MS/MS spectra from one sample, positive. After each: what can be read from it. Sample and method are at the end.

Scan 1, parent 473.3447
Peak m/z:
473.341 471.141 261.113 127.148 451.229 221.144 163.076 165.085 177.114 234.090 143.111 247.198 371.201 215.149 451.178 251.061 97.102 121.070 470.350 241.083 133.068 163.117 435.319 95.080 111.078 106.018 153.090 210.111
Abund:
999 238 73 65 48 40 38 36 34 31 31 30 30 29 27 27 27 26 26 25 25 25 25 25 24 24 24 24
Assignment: By mass alone: 127.148 C9H19+, 97.102 C7H13+. No confident formula. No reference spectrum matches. tR 6.4 min.

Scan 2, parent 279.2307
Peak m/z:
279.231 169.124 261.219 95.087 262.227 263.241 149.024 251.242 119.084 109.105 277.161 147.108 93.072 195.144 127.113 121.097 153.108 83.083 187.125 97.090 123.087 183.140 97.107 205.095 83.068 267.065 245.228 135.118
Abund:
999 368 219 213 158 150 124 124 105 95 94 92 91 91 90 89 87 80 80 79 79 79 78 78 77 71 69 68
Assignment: Best ion formula, uncertain: C18H31O2+. tR 6.4 min.

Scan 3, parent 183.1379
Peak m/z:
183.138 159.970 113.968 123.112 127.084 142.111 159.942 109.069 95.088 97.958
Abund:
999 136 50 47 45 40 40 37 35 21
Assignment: The ion is C11H19O2+. A better scan would help confirm this. tR 6.4 min.

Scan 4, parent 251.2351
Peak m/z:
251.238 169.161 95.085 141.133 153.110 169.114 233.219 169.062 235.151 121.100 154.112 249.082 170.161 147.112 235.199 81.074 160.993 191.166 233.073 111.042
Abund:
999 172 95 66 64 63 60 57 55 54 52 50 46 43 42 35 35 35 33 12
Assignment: Best ion formula, uncertain: C17H31O+. A better scan would help confirm this. tR 6.4 min.

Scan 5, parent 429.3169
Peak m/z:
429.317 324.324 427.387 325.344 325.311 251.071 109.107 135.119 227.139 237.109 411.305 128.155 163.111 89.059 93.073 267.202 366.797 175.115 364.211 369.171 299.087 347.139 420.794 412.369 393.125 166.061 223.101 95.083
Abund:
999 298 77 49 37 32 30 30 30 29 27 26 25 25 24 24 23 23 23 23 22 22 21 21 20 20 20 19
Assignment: The ion is C22H46NaO6+. This ion alone may not settle the call. tR 6.4 min.

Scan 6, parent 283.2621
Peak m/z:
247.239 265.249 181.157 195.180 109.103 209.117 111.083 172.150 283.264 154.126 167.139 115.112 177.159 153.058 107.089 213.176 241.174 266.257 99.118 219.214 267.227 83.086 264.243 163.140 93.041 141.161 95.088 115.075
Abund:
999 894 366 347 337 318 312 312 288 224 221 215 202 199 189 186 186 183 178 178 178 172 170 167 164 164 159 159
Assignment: Best ion formula, uncertain: C18H35O2+. Some main peaks are unassigned, so the spectrum may be mixed. tR 6.5 min.

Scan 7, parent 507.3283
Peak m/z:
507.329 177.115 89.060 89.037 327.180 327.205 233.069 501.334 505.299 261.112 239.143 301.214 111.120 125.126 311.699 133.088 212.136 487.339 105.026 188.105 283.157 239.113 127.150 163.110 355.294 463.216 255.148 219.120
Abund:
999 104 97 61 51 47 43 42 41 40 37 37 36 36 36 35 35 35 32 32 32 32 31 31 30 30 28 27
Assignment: By mass alone: 127.150 C9H19+, 89.060 C4H9O2+. Possible markers: 89.060 (polyethylene glycol unit). No confident formula. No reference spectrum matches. tR 6.5 min.

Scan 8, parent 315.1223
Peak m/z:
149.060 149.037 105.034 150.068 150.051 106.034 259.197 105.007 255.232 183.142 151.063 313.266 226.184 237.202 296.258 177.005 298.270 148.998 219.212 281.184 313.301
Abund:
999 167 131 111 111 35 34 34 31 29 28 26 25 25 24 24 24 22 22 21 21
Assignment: Likely Diethylene glycol dibenzoate, O=C(OCCOCCOC(=O)c1ccccc1)c1ccccc1 (C18H18O5, [M+H]+). A better scan would help confirm this. Confidence 0.87. tR 6.6 min.
Fragment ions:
- 105.034 C7H5O+ benzoyl
- 149.060 C9H9O2+ (*CCOC(=O)c1ccccc1)
Possible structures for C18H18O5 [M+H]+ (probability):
- Diethylene glycol dibenzoate, O=C(OCCOCCOC(=O)c1ccccc1)c1ccccc1: 0.87
- something else: 0.13

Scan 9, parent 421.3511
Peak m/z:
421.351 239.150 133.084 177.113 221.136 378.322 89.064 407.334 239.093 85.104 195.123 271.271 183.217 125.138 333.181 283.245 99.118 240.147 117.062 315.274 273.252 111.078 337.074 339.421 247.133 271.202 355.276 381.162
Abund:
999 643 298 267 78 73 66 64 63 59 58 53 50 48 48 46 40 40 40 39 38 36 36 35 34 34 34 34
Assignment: Ion C23H49O6+, likely [M+H]+ of C23H48O6; structure open. Confidence 0.79. tR 6.6 min.
Fragment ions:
- 99.118 C7H15+
- 195.123 C8H19O5+
- 239.150 C10H23O6+
- 407.334 C22H47O6+ (loss of CH2)
- 421.351 C23H49O6+ (precursor)

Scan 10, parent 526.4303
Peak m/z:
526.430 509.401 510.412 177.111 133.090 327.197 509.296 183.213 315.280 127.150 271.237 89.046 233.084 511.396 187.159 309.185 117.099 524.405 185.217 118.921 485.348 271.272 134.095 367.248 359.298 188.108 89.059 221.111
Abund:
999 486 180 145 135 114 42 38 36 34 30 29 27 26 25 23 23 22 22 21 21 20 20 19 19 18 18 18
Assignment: Best ion formula, uncertain: C27H60NO8+. Likely class: Organooxygen compounds. A better scan would help confirm this. Confidence 0.90. tR 6.7 min.
Fragment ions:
- 127.150 C9H19+
- 183.213 C13H27+
- 509.401 C27H57O8+ (loss of NH3)
- 526.430 C27H60NO8+ (precursor)

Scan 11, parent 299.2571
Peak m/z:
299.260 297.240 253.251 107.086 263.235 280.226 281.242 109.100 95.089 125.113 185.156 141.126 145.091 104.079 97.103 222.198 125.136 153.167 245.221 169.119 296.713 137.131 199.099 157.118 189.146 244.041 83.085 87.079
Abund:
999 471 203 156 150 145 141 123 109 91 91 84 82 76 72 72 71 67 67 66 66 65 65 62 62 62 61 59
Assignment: The ion is C18H35O3+. tR 6.7 min.

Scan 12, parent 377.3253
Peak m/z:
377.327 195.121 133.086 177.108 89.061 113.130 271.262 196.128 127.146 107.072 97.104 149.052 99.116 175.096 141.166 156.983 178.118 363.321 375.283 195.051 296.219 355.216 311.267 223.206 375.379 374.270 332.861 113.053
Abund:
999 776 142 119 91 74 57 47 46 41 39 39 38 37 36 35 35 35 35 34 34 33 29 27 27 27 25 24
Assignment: Ion C21H45O5+, likely [M+H]+ of C21H44O5; structure open. A better scan would help confirm this. Confidence 0.86. tR 6.7 min.
Fragment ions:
- 99.116 C7H15+
- 127.146 C9H19+
- 175.096 C8H15O4+
- 195.121 C8H19O5+
- 271.262 C17H35O2+
- 377.327 C21H45O5+ (precursor)
Possible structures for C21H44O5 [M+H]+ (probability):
- 2-[2-[2-(2-tridecoxyethoxy)ethoxy]ethoxy]ethanol, CCCCCCCCCCCCCOCCOCCOCCOCCO: 0.31
- 1-[2-[2-[2-(2-pentoxyethoxy)ethoxy]ethoxy]ethoxy]octane, CCCCCCCCOCCOCCOCCOCCOCCCCC: 0.07
- 1-[2-[2-[2-(2-hexoxyethoxy)ethoxy]ethoxy]ethoxy]heptane, CCCCCCCOCCOCCOCCOCCOCCCCCC: 0.04
- 2-[2-[2-(2-tridecan-5-yloxyethoxy)ethoxy]ethoxy]ethanol, CCCCCCCCC(CCCC)OCCOCCOCCOCCO: 0.04
- 2-[2-[2-(2-tridecan-6-yloxyethoxy)ethoxy]ethoxy]ethanol, CCCCCCCC(CCCCC)OCCOCCOCCOCCO: 0.04
- something else: 0.50

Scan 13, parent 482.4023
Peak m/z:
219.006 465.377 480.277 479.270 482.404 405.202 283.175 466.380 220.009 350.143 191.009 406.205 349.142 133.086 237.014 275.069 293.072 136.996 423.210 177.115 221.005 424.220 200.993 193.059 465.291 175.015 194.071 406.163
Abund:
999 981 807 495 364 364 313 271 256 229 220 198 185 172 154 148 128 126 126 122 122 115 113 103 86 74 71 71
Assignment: Best ion formula, uncertain: C25H56NO7+. A better scan would help confirm this. Some main peaks are unassigned, so the spectrum may be mixed. tR 6.7 min.

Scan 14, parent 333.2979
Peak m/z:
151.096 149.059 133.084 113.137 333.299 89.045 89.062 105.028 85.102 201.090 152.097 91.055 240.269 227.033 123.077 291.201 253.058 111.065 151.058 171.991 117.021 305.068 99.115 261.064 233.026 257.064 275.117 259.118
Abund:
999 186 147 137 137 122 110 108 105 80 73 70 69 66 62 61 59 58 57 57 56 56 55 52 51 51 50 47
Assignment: Ion C19H41O4+, likely [M+H]+ of C19H40O4; structure open. Likely class: Organooxygen compounds. Confidence 0.80. tR 6.7 min.
Fragment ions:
- 85.102 C6H13+
- 91.055 C7H7+
- 99.115 C7H15+
- 151.096 C6H15O4+
- 333.299 C19H41O4+ (precursor)
Possible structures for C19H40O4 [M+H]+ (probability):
- 2-[2-(2-tridecoxyethoxy)ethoxy]ethanol, CCCCCCCCCCCCCOCCOCCOCCO: 0.45
- 2-[2-[2-(2-pentyloctoxy)ethoxy]ethoxy]ethanol, CCCCCCC(CCCCC)COCCOCCOCCO: 0.04
- something else: 0.51

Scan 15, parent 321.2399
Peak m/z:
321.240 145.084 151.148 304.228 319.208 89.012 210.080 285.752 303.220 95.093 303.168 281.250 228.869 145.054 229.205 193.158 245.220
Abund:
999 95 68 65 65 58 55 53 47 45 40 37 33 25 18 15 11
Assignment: Best ion formula, uncertain: C18H34NaO3+. This ion alone may not settle the call. tR 6.8 min.

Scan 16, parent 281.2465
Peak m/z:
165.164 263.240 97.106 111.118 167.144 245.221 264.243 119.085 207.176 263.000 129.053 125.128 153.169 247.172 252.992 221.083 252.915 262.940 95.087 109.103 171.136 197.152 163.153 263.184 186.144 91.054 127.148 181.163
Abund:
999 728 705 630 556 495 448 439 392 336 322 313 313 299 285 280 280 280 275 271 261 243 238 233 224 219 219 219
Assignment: Best ion formula, uncertain: C18H33O2+. Some main peaks are unassigned, so the spectrum may be mixed. tR 6.8 min.

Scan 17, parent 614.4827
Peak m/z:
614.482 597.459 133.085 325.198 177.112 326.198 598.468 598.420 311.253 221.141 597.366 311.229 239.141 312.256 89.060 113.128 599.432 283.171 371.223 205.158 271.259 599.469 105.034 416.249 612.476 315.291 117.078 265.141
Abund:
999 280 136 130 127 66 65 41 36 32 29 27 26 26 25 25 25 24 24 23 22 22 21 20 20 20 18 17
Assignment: Best ion formula, uncertain: C31H68NO10+. Confidence 0.52. tR 6.8 min.
Fragment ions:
- 89.060 C4H9O2+
- 105.034 C7H5O+
- 133.085 C6H13O3+
- 177.112 C8H17O4+
- 205.158 C14H21O+
- 239.141 C17H19O+
- 265.141 C15H21O4+
- 283.171 C19H23O2+
- 312.256 C18H34NO3+
- 315.291 C19H39O3+
- 326.198 C17H28NO5+
- 416.249 C17H38NO10+
- 597.459 C31H65O10+ (loss of NH3)

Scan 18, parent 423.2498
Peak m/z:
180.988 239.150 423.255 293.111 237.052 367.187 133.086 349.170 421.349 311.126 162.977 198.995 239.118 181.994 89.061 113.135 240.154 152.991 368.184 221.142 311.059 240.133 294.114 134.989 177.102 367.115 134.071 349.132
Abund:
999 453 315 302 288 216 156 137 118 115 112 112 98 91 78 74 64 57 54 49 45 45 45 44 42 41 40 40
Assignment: Tentatively dibutyl 2-dibutoxyphosphorylbutanedioate, CCCCOC(=O)CC(C(=O)OCCCC)P(=O)(OCCCC)OCCCC (C20H39O7P, [M+H]+). Confidence 0.61. tR 6.8 min.
Fragment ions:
- 89.061 C4H9O2+
- 133.086 C6H13O3+
- 180.988 C4H6O6P+
- 237.052 C8H14O6P+
- 311.126 C12H24O7P+
- 367.187 C16H32O7P+ (loss of C4H8)
- 423.255 C20H40O7P+ (precursor)
Possible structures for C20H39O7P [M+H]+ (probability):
- dibutyl 2-dibutoxyphosphorylbutanedioate, CCCCOC(=O)CC(C(=O)OCCCC)P(=O)(OCCCC)OCCCC: 0.61
- (1,4-dioctoxy-1,4-dioxobutan-2-yl)phosphonic acid, CCCCCCCCOC(=O)CC(C(=O)OCCCCCCCC)P(=O)(O)O: 0.09
- 2-dioctoxyphosphorylbutanedioic acid, CCCCCCCCOP(=O)(OCCCCCCCC)C(CC(=O)O)C(=O)O: 0.04
- something else: 0.26

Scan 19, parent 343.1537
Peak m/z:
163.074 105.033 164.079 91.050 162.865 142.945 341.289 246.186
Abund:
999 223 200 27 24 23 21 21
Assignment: Likely Di(propylene glycol) dibenzoate, CC(COCC(C)OC(=O)c1ccccc1)OC(=O)c1ccccc1 or a close isomer (C20H22O5, [M+H]+). Likely class: Benzene and substituted derivatives. A better scan would help confirm this. Confidence 0.79. tR 6.8 min.
Fragment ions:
- 105.033 C7H5O+
- 163.074 C10H11O2+
Possible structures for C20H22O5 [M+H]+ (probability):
- Di(propylene glycol) dibenzoate, CC(COCC(C)OC(=O)c1ccccc1)OC(=O)c1ccccc1: 0.39
- 2-(2-benzoyloxypropoxy)propyl benzoate, CC(COC(=O)c1ccccc1)OCC(C)OC(=O)c1ccccc1: 0.09
- 3-(3-benzoyloxypropoxy)propyl benzoate, O=C(OCCCOCCCOC(=O)c1ccccc1)c1ccccc1: 0.08
- 2-(1-benzoyloxypropan-2-yloxy)propyl benzoate, CC(COC(=O)c1ccccc1)OC(C)COC(=O)c1ccccc1: 0.07
- something else: 0.37

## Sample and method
Organism: Homo sapiens
MS platform: maXis
Treatment: decomposition of donor body outdoors
Clinical group: deceased
Material: skin swab
Method: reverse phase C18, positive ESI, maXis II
Extract: 80% methanol
Project: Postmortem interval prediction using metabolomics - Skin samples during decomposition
